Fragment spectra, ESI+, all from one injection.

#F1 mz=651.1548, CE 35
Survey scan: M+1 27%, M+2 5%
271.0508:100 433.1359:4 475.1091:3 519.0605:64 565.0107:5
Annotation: The ion is C29H31O17+. This scan alone may not settle the call. Some main peaks are unassigned, so the spectrum may be mixed. Eluted at 3105 s.

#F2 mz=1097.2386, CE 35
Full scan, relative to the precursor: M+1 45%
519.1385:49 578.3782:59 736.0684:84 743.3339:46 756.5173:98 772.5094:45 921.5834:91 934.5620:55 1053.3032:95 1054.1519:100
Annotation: Ion formula probably C50H49O28+. This ion alone may not settle the call. Some main peaks are unassigned, so the spectrum may be mixed. Eluted at 3069 s.

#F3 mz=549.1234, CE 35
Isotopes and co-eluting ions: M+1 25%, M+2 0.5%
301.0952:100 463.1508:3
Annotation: The ion is C25H25O14+. This scan alone may not settle the call. Some main peaks are unassigned, so the spectrum may be mixed. Eluted at 3127 s.

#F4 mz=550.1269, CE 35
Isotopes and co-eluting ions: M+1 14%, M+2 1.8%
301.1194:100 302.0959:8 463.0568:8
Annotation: The ion is C25H25O14+. The selected precursor is its M+1 isotope peak. Eluted at 3104 s.

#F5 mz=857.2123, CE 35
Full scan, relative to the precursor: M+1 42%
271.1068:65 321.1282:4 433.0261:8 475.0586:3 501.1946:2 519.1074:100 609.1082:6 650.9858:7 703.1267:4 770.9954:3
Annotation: Ion formula probably C40H41O21+. This scan alone may not settle the call. Eluted at 3100 s.

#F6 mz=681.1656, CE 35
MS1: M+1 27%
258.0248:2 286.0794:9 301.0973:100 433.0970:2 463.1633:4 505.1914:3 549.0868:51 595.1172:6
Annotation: The ion is C30H33O18+. This scan alone may not settle the call. Some main peaks are unassigned, so the spectrum may be mixed. Eluted at 3113 s.

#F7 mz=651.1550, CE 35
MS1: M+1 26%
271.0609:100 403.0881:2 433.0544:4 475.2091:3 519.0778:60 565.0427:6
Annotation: Ion formula probably C29H31O17+. Eluted at 3080 s.
Peak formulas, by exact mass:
- m/z 271.0609 C15H11O5+
- m/z 519.0778 C23H19O14+

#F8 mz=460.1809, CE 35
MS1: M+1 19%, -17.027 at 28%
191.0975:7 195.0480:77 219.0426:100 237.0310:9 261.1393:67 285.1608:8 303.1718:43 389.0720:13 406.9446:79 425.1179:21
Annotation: Ion formula probably C20H30NO11+. This scan alone may not settle the call. Some main peaks are unassigned, so the spectrum may be mixed. Eluted at 3096 s.

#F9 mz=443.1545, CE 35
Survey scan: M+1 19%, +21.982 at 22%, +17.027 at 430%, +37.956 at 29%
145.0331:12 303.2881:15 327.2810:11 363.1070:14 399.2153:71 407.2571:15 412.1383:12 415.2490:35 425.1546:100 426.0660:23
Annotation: Ion formula probably C20H27O11+. This ion alone may not settle the call. Some main peaks are unassigned, so the spectrum may be mixed. Eluted at 3101 s.

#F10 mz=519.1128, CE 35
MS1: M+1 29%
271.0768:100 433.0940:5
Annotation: The ion is C24H23O13+. This scan alone may not settle the call. Eluted at 3091 s.

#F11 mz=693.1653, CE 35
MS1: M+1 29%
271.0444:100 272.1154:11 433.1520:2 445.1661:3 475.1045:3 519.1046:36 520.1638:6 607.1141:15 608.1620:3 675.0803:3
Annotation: Ranked ion formulas (unconfirmed): C25H34N4O17P+ (score 0.10, explains 95%). Eluted at 3127 s.

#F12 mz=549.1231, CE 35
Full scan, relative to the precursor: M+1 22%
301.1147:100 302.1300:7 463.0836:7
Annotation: The ion is C25H25O14+. This scan alone may not settle the call. Eluted at 3105 s.

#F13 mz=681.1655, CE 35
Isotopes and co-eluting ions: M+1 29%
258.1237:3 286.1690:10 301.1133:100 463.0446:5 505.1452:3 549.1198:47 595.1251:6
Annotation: Ion C30H33O18+, likely [M+H]+ of C30H32O18; structure open. This scan alone may not settle the call. Eluted at 3091 s.
Peak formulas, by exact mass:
- m/z 301.1133 C10H21O10+

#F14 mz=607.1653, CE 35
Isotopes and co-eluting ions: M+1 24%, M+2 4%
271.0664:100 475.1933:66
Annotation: Ion C28H31O15+, likely [M+H]+ of C28H30O15; structure open. This scan alone may not settle the call. Eluted at 3121 s.
Peak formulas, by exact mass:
- m/z 271.0664 C8H15O10+

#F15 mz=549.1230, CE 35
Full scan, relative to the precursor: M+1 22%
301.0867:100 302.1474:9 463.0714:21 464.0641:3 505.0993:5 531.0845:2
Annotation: Ion formula probably C25H25O14+. This scan alone may not settle the call. Eluted at 3080 s.
Structure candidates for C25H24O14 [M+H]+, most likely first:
- COc1c(OC2OC(COC(=O)CC(=O)O)C(O)C(O)C2O)cc2oc(-c3ccc(O)cc3)cc(=O)c2c1O, p=0.05
- COc1c(OC2OC(COC(=O)CC(=O)O)C(O)C(O)C2O)cc2occ(-c3ccc(O)cc3)c(=O)c2c1O, p=0.04
- COc1ccc(-c2coc3cc(OC4OC(COC(=O)CC(=O)O)C(O)C(O)C4O)cc(O)c3c2=O)cc1O, p=0.03
- something else, p=0.88
Peak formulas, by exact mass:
- m/z 301.0867 C20H13O3+
- m/z 505.0993 C23H21O13+

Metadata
Listed for the study as a whole: Petroselinum crispum, blank sample
MS platform: LTQ-FT (Thermo Fisher Scientific)
This injection: organism: Petroselinum crispum; cultivar: Paramount; tissue: shoot; treatment: greenhouse grown
Data set: LC-MS analysis of parsley
Repository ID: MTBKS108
